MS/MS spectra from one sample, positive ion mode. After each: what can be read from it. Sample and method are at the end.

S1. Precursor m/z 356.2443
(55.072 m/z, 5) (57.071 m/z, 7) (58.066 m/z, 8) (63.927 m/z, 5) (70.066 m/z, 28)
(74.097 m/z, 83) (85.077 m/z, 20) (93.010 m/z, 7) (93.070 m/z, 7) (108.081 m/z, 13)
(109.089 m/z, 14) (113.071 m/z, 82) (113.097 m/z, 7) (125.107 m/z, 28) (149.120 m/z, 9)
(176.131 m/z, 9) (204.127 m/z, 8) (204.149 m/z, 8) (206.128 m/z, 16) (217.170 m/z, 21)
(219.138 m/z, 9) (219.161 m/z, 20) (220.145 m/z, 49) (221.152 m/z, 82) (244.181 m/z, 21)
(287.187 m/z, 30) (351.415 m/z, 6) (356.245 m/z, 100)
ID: Low-mass fragments fit 125.107 C7H13N2+, 113.097 C7H13O+, 113.071 C5H9N2O+, 108.081 C7H10N+, 93.070 C7H9+, 85.077 C4H9N2+, 74.097 C4H12N+, 70.066 C4H8N+, 58.066 C3H8N+. Possible markers: 70.066 (proline immonium). Retention time: 7.9 min.

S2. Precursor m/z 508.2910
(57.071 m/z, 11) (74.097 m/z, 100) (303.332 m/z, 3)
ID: Tentatively CCCC(=O)OC(Cc1ccc(OC(=O)C(C)CC)c(OC(=O)C(C)CC)c1)(NC(C)CC)C(=O)O or a related isomer (C27H41NO8, [M+H]+). This scan alone may not settle the call. Retention time: 7.9 min.
Candidates for C27H41NO8 [M+H]+, with the chance of each: CCCCCC(=O)OC(Cc1ccc(OC(=O)C(C)C)c(OC(=O)C(C)C)c1)(NC(C)CC)C(=O)O, p=7% | CCCC(=O)OC(Cc1ccc(OC(=O)C(C)CC)c(OC(=O)C(C)CC)c1)(NC(C)CC)C(=O)O, p=3% | CCC(C)NC(Cc1ccc(OC(=O)C(C)C)c(OC(=O)C(C)C)c1)(OC(=O)CC(C)(C)C)C(=O)O, p=3% | none of these, p=87%
Peaks: m/z 57.071 C4H9+ | m/z 74.097 C4H12N+

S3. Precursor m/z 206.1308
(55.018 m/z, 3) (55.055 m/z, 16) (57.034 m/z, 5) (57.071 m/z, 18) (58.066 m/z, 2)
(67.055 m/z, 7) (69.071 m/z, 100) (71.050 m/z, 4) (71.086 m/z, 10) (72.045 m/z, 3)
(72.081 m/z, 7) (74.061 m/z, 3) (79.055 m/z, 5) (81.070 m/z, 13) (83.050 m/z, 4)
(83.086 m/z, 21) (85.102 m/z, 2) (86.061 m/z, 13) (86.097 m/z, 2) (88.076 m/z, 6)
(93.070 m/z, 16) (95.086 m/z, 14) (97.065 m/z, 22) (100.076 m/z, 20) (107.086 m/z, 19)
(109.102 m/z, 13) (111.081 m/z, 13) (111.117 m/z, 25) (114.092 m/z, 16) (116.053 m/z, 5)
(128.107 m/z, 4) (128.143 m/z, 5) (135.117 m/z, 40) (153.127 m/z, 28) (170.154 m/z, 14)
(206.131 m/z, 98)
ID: Losses from the precursor: HCl to 170.154. Low-mass fragments fit 170.154 C10H20NO+, 153.127 C10H17O+, 135.117 C10H15+, 128.143 C8H18N+, 114.092 C6H12NO+, 111.117 C8H15+, 111.081 C7H11O+, 109.102 C8H13+, 107.086 C8H11+, 100.076 C5H10NO+, 97.065 C6H9O+, 95.086 C7H11+, 93.070 C7H9+, 88.076 C4H10NO+, 86.061 C4H8NO+, 83.086 C6H11+, 81.070 C6H9+, 79.055 C6H7+, 72.081 C4H10N+, 71.086 C5H11+, 69.071 C5H9+, 57.034 C3H5O+. Retention time: 7.9 min.

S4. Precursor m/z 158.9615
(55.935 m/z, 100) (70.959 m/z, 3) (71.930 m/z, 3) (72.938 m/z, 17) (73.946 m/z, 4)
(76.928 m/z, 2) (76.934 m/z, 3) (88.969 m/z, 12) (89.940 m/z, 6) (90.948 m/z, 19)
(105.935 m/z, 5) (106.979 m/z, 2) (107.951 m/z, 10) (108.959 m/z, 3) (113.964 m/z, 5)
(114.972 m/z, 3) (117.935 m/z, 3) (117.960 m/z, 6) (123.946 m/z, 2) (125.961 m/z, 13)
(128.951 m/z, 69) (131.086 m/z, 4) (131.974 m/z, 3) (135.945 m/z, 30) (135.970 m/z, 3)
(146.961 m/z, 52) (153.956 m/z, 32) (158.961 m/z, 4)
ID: Reads as inorganic or metal-containing ion. Retention time: 8.0 min.

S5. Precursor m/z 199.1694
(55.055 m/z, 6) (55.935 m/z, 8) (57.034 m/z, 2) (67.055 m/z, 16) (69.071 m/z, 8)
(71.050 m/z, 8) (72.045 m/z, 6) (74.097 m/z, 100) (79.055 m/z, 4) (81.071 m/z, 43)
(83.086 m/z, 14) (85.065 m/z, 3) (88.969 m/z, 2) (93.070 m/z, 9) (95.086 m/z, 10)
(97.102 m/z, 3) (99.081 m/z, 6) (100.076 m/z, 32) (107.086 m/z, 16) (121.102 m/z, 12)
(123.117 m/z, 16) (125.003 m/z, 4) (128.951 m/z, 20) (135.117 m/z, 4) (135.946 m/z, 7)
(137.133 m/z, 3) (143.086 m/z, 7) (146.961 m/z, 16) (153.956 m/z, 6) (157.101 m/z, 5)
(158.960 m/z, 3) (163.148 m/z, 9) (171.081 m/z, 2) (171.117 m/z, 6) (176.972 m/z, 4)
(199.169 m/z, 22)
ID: Ion C12H23O2+, likely [M+H]+ of C12H22O2; structure open. Retention time: 7.9 min.

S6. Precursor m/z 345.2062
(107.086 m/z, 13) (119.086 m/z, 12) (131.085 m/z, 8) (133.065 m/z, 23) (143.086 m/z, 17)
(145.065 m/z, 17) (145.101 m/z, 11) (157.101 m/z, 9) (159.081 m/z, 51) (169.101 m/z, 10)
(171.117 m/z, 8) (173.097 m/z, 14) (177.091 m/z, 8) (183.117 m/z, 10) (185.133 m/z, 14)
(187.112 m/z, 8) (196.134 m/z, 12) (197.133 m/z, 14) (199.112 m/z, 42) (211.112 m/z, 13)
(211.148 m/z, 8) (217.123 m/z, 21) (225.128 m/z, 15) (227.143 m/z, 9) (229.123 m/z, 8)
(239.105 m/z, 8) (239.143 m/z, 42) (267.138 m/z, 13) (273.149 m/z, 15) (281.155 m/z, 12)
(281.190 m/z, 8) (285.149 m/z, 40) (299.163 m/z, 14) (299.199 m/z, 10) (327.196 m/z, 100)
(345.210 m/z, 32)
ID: Ion C21H29O4+, likely [M+H]+ of C21H28O4; structure open. Retention time: 8.0 min.
Candidates for C21H28O4 [M+H]+, with the chance of each: Methyl 15-hydroxy-7-oxodehydroabietate, COC(=O)C1(C)CCCC2(C)c3ccc(C(C)(C)O)cc3C(=O)CC12, p=8% | CC(C)c1cc2c(cc1C(=O)O)C1(C)CCCC(C)(C(=O)O)C1CC2, p=7% | CC12CCC3c4ccc(O)cc4CCC3C1C(CCC(=O)O)CC2O, p=4% | CCC(C)(O)c1ccc2c(c1)C(=O)CC1C(C)(C(=O)O)CCCC21C (in silico), p=3% | none of these, p=78%
Peaks: m/z 107.086 C8H11+ | m/z 119.086 C9H11+ | m/z 131.085 C10H11+ | m/z 133.065 C9H9O+ | m/z 143.086 C11H11+ | m/z 145.065 C10H9O+ | m/z 145.101 C11H13+ | m/z 157.101 C12H13+ (loss of C9H16O4) | m/z 159.081 C11H11O+ (loss of C10H18O3) | m/z 169.101 C13H13+ (loss of C8H16O4) | m/z 171.117 C13H15+ (loss of C8H14O4) | m/z 173.097 C12H13O+ (loss of C9H16O3) | m/z 177.091 C11H13O2+ (loss of C10H16O2) | m/z 183.117 C14H15+ (loss of C7H14O4) | m/z 185.133 C14H17+ (loss of C7H12O4) | m/z 187.112 C13H15O+ (loss of C8H14O3) | m/z 197.133 C15H17+ (loss of C6H12O4) | m/z 199.112 C14H15O+ (loss of C7H14O3) | m/z 211.112 C15H15O+ (loss of C6H14O3) | m/z 211.148 C16H19+ (loss of C5H10O4) | m/z 217.123 C14H17O2+ (loss of C7H12O2) | m/z 225.128 C16H17O+ (loss of C5H12O3) | m/z 227.143 C16H19O+ (loss of C5H10O3) | m/z 229.123 C15H17O2+ (loss of C6H12O2) | m/z 239.143 C17H19O+ (loss of C4H10O3) | m/z 267.138 C18H19O2+ (loss of C3H10O2) | m/z 273.149 C17H21O3+ (loss of C4H8O) | m/z 281.155 C19H21O2+ (loss of C2H8O2) | m/z 281.190 C20H25O+ (loss of CH2O2 + H2O) | m/z 285.149 C18H21O3+ (loss of C3H8O) | m/z 345.210 precursor

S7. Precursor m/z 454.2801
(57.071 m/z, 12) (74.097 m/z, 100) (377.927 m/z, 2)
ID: Best ion formula, uncertain: C24H40NO7+. Retention time: 7.8 min.
Peaks: m/z 57.071 C4H9+ | m/z 74.097 C4H12N+

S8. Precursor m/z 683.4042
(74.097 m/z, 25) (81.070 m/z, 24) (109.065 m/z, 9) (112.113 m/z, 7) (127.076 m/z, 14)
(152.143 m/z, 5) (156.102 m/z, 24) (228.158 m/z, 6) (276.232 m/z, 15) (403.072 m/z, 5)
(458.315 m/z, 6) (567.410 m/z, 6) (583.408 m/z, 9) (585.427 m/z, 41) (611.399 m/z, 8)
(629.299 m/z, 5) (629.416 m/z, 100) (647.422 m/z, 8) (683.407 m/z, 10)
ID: Low-mass fragments fit 127.076 C7H11O2+, 112.113 C7H14N+, 109.065 C7H9O+, 81.070 C6H9+, 74.097 C4H12N+. Retention time: 7.8 min.

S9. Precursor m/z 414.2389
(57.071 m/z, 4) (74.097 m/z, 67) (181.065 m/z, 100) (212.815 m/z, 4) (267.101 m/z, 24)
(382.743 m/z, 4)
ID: Candidate ion formulas, none certain: C23H32N3O4+ (80% of fragment height). The first would be C23H31N3O4 as [M+H]+. Under C23H32N3O4+: fragment formulas: 181.065 C13H9O+, 74.097 C4H12N+, 57.071 C4H9+. Retention time: 7.9 min.

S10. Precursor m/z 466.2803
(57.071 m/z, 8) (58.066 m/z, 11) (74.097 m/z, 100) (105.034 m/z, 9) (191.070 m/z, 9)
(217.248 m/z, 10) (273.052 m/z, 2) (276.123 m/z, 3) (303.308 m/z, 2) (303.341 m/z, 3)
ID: Candidate ion formulas, none certain: C25H40NO7+ (54% of fragment height). Under C25H40NO7+: main product ions: 191.070 C11H11O3+, 105.034 C7H5O+, 74.097 C4H12N+, 58.066 C3H8N+, 57.071 C4H9+. Retention time: 8.0 min.

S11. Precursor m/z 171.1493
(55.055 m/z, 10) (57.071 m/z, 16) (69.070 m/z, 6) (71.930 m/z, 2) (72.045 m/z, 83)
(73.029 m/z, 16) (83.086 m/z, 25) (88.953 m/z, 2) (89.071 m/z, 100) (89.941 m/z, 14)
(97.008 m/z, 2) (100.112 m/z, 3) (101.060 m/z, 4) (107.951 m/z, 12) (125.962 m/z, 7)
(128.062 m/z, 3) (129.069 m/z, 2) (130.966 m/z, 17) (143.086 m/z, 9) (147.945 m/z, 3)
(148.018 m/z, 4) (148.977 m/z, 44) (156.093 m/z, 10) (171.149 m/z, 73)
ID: Ion C9H19N2O+, likely [M+H]+ of C9H18N2O; structure open. Retention time: 7.9 min.
Candidates for C9H18N2O [M+H]+, with the chance of each: 3-Cyclohexyl-1,1-dimethylurea, CN(C)C(=O)NC1CCCCC1, p=49% | none of these, p=51%
Peaks: m/z 55.055 C4H7+ (loss of C5H12N2O) | m/z 57.071 C4H9+ (loss of C5H10N2O) | m/z 69.070 C5H9+ (loss of C4H10N2O) | m/z 72.045 C3H6NO+ (loss of C6H13N) | m/z 83.086 C6H11+ (loss of C3H8N2O) | m/z 89.071 C3H9N2O+ (loss of C6H10) | m/z 171.149 precursor

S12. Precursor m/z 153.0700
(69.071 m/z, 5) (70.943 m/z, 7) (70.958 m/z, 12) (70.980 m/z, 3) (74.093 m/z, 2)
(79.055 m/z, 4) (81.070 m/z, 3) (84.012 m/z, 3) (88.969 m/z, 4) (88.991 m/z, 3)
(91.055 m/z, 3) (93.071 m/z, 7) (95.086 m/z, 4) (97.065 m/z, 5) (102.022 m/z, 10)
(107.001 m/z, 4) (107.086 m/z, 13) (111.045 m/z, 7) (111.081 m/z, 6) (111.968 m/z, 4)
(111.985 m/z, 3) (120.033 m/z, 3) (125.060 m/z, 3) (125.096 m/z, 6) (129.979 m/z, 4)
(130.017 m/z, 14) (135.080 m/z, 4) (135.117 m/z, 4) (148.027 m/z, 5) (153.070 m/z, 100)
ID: Composition C12H9+; not identified further. May be an in-source fragment. Retention time: 8.1 min.

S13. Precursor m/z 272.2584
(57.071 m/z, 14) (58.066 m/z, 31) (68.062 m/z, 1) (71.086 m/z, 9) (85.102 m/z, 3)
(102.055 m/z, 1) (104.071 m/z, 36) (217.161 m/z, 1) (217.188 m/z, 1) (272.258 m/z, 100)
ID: Likely 2-(Dodecyldimethylammonio)acetate, CCCCCCCCCCCC[N+](C)(C)CC(=O)[O-] or a close isomer (C16H33NO2, [M+H]+). Retention time: 8.1 min.
Candidates for C16H33NO2 [M+H]+, with the chance of each: 2-(Dodecyldimethylammonio)acetate, CCCCCCCCCCCC[N+](C)(C)CC(=O)[O-], p=82% | none of these, p=18%
Peaks: m/z 57.071 C4H9+ | m/z 58.066 C3H8N+ | m/z 71.086 C5H11+ | m/z 85.102 C6H13+ (loss of C10H21NO2) | m/z 104.071 C4H10NO2+ (loss of C12H24) | m/z 272.258 precursor

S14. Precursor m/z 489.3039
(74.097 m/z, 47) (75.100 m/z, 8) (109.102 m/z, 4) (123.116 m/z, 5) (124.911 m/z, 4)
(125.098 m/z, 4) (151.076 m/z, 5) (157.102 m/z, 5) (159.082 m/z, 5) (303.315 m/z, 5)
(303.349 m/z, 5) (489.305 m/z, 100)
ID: Composition C23H46NaO9+; not identified further. This ion alone may not settle the call. Retention time: 8.0 min.

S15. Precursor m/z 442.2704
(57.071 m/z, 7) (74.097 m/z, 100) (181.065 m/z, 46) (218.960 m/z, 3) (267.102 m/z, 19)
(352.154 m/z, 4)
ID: Candidate ion formulas, none certain: C25H36N3O4+ (78% of fragment height). The first would be C25H35N3O4 as [M+H]+. Under C25H36N3O4+: assigned ions: 181.065 C13H9O+, 74.097 C4H12N+, 57.071 C4H9+. Retention time: 7.9 min.

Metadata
Source given for the study: environmental samples
MS platform: Q Exactive HF
Preparation in this study: Seawater DOM solid-phase extracted on PPL cartridges; LC-MS/MS in positive mode on a Q Exactive HF.
Setting: ocean cast 43
Material: seawater dissolved organic matter
Extract: PPL solid-phase extraction
Method: LC-MS/MS positive mode, Q Exactive HF
Project: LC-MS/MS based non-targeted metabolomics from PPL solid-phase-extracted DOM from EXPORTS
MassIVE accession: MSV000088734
